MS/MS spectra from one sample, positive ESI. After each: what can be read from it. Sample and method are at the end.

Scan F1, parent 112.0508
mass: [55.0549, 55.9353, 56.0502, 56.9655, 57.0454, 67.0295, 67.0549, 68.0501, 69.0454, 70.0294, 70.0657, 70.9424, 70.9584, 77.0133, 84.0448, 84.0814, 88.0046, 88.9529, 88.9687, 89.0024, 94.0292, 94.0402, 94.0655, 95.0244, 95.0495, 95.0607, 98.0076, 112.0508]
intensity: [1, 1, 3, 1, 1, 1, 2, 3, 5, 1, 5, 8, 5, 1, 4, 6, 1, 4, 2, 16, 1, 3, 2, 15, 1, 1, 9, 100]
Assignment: C4H6N3O+; most likely C4H5N3O as [M+H]+. No structure assigned. Observed at 0.4 min.

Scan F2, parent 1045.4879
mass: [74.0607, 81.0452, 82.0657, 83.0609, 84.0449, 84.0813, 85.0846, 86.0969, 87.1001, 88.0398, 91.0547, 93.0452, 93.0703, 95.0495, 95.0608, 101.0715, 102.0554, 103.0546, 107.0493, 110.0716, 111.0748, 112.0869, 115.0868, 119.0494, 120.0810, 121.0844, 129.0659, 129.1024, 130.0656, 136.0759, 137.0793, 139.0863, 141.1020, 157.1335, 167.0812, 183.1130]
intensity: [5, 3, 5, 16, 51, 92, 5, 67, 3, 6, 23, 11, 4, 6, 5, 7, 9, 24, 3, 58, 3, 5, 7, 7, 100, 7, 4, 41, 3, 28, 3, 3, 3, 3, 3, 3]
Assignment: By mass alone: 136.0759 C8H10NO+, 129.1024 C6H13N2O+, 120.0810 C8H10N+, 115.0868 C5H11N2O+, 110.0716 C5H8N3+, 103.0546 C8H7+, 102.0554 C4H8NO2+, 101.0715 C4H9N2O+, 95.0608 C5H7N2+, 95.0495 C6H7O+, 93.0452 C5H5N2+, 91.0547 C7H7+, 88.0398 C3H6NO2+, 86.0969 C5H12N+, 84.0813 C5H10N+, 84.0449 C4H6NO+, 83.0609 C4H7N2+, 74.0607 C3H8NO+. Possible markers: 136.0759 (tyrosine immonium), 120.0810 (phenylalanine immonium), 110.0716 (histidine immonium). No formula scored well. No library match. Observed at 4.6 min.

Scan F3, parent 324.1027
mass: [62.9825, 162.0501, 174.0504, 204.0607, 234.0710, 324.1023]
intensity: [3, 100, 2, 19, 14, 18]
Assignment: Mass differences fit C6H10O5 to 162.0501. Ranked ion formulas (unconfirmed): C14H18N3O4S+ 0.12. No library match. Observed at 0.4 min.

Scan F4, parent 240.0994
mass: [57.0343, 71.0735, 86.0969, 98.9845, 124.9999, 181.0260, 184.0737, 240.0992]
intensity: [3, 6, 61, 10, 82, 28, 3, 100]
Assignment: [M]+ of C8H19NO5P; a weak lead is C[N+](C)(C)CCOP(=O)(O)OCCC=O or something close to it. Confidence 0.50. Observed at 6.5 min.
Peak assignments: 86.0969 = C5H12N+; 98.9845 = H4O4P+; 124.9999 = C2H6O4P+; 181.0260 = C5H10O5P+ loss of C3H9N; 240.0992 = C8H19NO5P+ precursor
Possible structures (probability): 30% Glycero-3-phosphocholine, C[N+](C)(C)CCOP(=O)([O-])OCC(O)CO as [M+H-H2O]+; 21% C[N+](C)(C)CCOP(=O)(O)OCCC=O as [M]+; 6% C[N+](C)(C)CCOP(=O)([O-])OCC1CO1 as [M+H]+; 6% 2-oxopropyl 2-(trimethylazaniumyl)ethyl phosphate, CC(=O)COP(=O)([O-])OCC[N+](C)(C)C as [M]+; 37% something else

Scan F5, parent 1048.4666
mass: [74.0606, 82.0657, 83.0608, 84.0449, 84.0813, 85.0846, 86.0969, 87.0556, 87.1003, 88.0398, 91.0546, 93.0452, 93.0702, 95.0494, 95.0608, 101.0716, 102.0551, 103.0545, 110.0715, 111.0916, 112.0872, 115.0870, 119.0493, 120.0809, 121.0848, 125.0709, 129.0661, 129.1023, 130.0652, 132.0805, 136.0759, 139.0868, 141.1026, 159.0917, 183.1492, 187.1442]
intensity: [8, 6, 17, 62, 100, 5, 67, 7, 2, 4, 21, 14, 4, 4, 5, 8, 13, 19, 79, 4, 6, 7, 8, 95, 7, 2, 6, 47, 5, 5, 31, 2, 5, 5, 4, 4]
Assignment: By mass alone: 159.0917 C10H11N2+, 136.0759 C8H10NO+, 130.0652 C9H8N+, 129.0661 C5H9N2O2+, 120.0809 C8H10N+, 115.0870 C5H11N2O+, 112.0872 C5H10N3+, 110.0715 C5H8N3+, 103.0545 C8H7+, 102.0551 C4H8NO2+, 101.0716 C4H9N2O+, 95.0608 C5H7N2+, 93.0452 C5H5N2+, 91.0546 C7H7+, 87.0556 C3H7N2O+, 86.0969 C5H12N+, 84.0813 C5H10N+, 84.0449 C4H6NO+, 83.0608 C4H7N2+, 82.0657 C5H8N+, 74.0606 C3H8NO+. Possible markers: 136.0759 (tyrosine immonium), 120.0809 (phenylalanine immonium), 110.0715 (histidine immonium). No formula scored well. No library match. Observed at 4.5 min.

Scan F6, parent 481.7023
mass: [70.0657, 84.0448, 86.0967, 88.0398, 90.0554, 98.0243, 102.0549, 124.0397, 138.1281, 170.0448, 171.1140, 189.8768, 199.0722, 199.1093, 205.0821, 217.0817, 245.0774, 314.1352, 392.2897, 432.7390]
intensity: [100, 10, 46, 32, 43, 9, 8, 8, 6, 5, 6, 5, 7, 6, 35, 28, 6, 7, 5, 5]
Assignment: By mass alone: 138.1281 C9H16N+, 124.0397 C6H6NO2+, 102.0549 C4H8NO2+, 98.0243 C4H4NO2+, 90.0554 C3H8NO2+, 88.0398 C3H6NO2+, 86.0967 C5H12N+, 84.0448 C4H6NO+, 70.0657 C4H8N+. Possible markers: 86.0967 (leucine or isoleucine immonium), 70.0657 (proline immonium). No formula scored well. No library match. Observed at 2.8 min.

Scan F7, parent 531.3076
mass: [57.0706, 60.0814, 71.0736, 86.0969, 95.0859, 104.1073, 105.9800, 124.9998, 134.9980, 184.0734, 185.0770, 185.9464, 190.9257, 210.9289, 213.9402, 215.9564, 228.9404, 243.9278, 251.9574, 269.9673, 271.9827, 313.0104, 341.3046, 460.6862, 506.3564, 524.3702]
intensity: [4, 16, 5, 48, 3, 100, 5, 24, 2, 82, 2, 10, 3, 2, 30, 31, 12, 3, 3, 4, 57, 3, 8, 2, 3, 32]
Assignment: By mass alone: 104.1073 C5H14NO+, 86.0969 C5H12N+, 60.0814 C3H10N+. Possible markers: 104.1073 (choline). No formula scored well. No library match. Observed at 7.1 min.

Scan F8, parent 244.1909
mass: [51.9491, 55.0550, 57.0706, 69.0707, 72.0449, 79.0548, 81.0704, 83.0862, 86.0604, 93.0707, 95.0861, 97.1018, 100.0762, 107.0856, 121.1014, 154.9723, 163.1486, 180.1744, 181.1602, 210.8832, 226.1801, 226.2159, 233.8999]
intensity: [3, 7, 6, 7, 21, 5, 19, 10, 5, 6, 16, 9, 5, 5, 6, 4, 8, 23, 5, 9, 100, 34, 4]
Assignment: C13H26NO3+; most likely C13H25NO3 as [M+H]+. No structure assigned. Confidence 0.85. Observed at 7.6 min.
Peak assignments: 55.0550 = C4H7+; 57.0706 = C4H9+; 69.0707 = C5H9+; 72.0449 = C3H6NO+; 79.0548 = C6H7+; 81.0704 = C6H9+; 83.0862 = C6H11+; 86.0604 = C4H8NO+; 93.0707 = C7H9+; 95.0861 = C7H11+; 97.1018 = C7H13+; 100.0762 = C5H10NO+; 107.0856 = C8H11+; 121.1014 = C9H13+; 163.1486 = C12H19+ loss of CH7NO3; 180.1744 = C12H22N+ loss of CH2O2 + H2O; 181.1602 = C12H21O+ loss of CH5NO2; 226.1801 = C13H24NO2+ loss of H2O
Possible structures for C13H25NO3 [M+H]+ (probability): 9% CN(C)C(=O)CCCCCCCCCC(=O)O (in silico); 4% N-Undecanoylglycine, CCCCCCCCCCC(=O)NCC(=O)O; 4% 12-formamidododecanoic acid, O=CNCCCCCCCCCCCC(=O)O; 3% 12-(methylamino)-12-oxododecanoic acid, CNC(=O)CCCCCCCCCCC(=O)O; 80% something else

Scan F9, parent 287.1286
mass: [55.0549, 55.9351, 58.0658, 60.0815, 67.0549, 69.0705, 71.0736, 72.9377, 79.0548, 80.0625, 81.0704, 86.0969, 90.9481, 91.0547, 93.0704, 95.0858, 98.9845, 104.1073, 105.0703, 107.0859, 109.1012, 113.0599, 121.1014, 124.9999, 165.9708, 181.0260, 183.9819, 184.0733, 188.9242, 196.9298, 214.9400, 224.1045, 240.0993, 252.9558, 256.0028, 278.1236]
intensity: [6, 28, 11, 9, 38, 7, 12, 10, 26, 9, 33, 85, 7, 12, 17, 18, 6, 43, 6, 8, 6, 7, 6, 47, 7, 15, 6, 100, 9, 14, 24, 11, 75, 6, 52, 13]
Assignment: By mass alone: 121.1014 C9H13+, 113.0599 C6H9O2+, 109.1012 C8H13+, 107.0859 C8H11+, 105.0703 C8H9+, 104.1073 C5H14NO+, 95.0858 C7H11+, 93.0704 C7H9+, 91.0547 C7H7+, 86.0969 C5H12N+, 81.0704 C6H9+, 79.0548 C6H7+, 69.0705 C5H9+, 67.0549 C5H7+, 60.0815 C3H10N+, 58.0658 C3H8N+, 55.0549 C4H7+. Possible markers: 104.1073 (choline). No formula scored well. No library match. Observed at 6.4 min.

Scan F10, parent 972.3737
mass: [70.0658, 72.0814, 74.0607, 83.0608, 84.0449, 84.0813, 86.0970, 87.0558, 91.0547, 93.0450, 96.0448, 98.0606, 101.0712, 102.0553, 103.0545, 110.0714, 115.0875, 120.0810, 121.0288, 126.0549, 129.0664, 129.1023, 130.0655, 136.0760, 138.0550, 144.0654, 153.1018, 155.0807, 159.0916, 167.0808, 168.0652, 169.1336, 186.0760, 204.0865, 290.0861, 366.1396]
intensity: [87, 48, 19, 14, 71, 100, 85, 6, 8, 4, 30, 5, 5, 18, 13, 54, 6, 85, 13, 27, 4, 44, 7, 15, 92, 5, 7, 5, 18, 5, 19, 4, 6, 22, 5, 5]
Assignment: By mass alone: 159.0916 C10H11N2+, 136.0760 C8H10NO+, 130.0655 C9H8N+, 120.0810 C8H10N+, 115.0875 C5H11N2O+, 110.0714 C5H8N3+, 103.0545 C8H7+, 102.0553 C4H8NO2+, 96.0448 C5H6NO+, 91.0547 C7H7+, 87.0558 C3H7N2O+, 86.0970 C5H12N+, 84.0813 C5H10N+, 84.0449 C4H6NO+, 83.0608 C4H7N2+, 74.0607 C3H8NO+, 72.0814 C4H10N+, 70.0658 C4H8N+. Possible markers: 159.0916 (tryptophan immonium), 136.0760 (tyrosine immonium), 120.0810 (phenylalanine immonium). No formula scored well. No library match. Observed at 5.2 min.

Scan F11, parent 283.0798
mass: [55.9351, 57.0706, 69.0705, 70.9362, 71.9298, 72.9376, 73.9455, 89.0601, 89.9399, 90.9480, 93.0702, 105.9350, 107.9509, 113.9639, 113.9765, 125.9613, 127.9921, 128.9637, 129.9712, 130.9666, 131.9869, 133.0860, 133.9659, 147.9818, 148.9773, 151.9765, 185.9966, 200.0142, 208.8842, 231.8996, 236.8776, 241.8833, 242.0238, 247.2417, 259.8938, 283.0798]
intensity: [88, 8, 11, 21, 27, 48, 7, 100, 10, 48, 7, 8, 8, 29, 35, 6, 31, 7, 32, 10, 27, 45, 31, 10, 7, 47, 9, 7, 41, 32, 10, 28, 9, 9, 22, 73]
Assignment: Ion formula C12H12N4NaO3+; adduct and structure open. This ion alone may not settle the call. Some main peaks are unassigned, so the spectrum may be mixed. Observed at 3.8 min.

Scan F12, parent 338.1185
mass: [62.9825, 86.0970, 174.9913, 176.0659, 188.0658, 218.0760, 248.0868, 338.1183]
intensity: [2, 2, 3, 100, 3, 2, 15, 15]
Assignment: Mass differences fit C6H10O5 to 176.0659. Ranked ion formulas (unconfirmed): C13H25NO5PS+ 0.10. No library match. Observed at 0.5 min.

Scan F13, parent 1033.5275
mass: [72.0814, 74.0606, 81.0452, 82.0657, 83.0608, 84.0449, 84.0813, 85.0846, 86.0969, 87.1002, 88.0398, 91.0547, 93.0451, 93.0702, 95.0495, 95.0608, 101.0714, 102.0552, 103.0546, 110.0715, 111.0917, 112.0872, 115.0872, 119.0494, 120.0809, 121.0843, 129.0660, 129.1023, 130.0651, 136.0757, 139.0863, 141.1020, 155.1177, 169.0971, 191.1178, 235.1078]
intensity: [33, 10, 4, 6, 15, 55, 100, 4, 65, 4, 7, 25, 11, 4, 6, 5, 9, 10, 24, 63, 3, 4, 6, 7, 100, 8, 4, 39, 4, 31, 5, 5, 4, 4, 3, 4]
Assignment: By mass alone: 120.0809 C8H10N+, 115.0872 C5H11N2O+, 110.0715 C5H8N3+, 103.0546 C8H7+, 102.0552 C4H8NO2+, 101.0714 C4H9N2O+, 95.0495 C6H7O+, 93.0451 C5H5N2+, 91.0547 C7H7+, 88.0398 C3H6NO2+, 86.0969 C5H12N+, 84.0813 C5H10N+, 84.0449 C4H6NO+, 83.0608 C4H7N2+, 82.0657 C5H8N+, 74.0606 C3H8NO+, 72.0814 C4H10N+. Possible markers: 120.0809 (phenylalanine immonium), 110.0715 (histidine immonium), 91.0547 (benzyl or tropylium). No formula scored well. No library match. Observed at 4.6 min.

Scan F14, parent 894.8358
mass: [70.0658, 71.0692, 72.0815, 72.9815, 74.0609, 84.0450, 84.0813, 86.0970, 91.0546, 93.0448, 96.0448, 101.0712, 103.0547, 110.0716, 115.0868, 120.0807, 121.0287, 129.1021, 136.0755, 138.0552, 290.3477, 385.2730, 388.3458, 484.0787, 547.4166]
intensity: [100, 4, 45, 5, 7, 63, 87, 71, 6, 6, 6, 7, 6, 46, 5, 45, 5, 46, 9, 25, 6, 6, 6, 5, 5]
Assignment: By mass alone: 138.0552 C7H8NO2+, 120.0807 C8H10N+, 110.0716 C5H8N3+, 103.0547 C8H7+, 101.0712 C4H9N2O+, 96.0448 C5H6NO+, 93.0448 C5H5N2+, 91.0546 C7H7+, 86.0970 C5H12N+, 84.0813 C5H10N+, 84.0450 C4H6NO+, 74.0609 C3H8NO+, 72.0815 C4H10N+, 70.0658 C4H8N+. Possible markers: 120.0807 (phenylalanine immonium), 110.0716 (histidine immonium), 86.0970 (leucine or isoleucine immonium). No formula scored well. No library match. Observed at 5.3 min.

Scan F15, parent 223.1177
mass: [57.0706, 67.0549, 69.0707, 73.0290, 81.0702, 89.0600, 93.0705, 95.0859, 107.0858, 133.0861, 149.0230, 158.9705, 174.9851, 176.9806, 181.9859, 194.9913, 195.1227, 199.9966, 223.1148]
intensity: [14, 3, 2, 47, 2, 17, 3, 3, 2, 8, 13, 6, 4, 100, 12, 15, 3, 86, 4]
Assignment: Ion formula C9H19O6+; adduct and structure open. Some main peaks are unassigned, so the spectrum may be mixed. Observed at 6.1 min.

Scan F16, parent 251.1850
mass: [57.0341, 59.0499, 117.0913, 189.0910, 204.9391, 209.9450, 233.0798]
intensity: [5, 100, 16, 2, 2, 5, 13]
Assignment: Tentatively Tetrapropylene glycol, CC(O)COC(C)COC(C)COC(C)CO (C12H26O5, [M+H]+). Confidence 0.51. Observed at 3.5 min.
Peak assignments: 57.0341 = C3H5O+; 59.0499 = C3H7O+; 117.0913 = C6H13O2+
Possible structures for C12H26O5 [M+H]+ (probability): 51% Tetrapropylene glycol, CC(O)COC(C)COC(C)COC(C)CO; 7% CC(O)COCC(C)OC(C)COCC(C)O; 6% 1-[2-[2-(2-hydroxypropoxy)propoxy]propoxy]propan-2-ol, CC(O)COCC(C)OCC(C)OCC(C)O; 4% 3-[3-[3-(3-hydroxypropoxy)propoxy]propoxy]propan-1-ol, OCCCOCCCOCCCOCCCO; 32% something else

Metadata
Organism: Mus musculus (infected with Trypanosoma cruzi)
Mass spectrometer: Q Exactive
Sample metadata: treatment: carnitine; material: blood plasma; extract: methanol (100%); method: polar C18, positive mode, Q Exactive; latitude and longitude as deposited: 35.19 N, 97.44 W; health: acute Chagas disease
Data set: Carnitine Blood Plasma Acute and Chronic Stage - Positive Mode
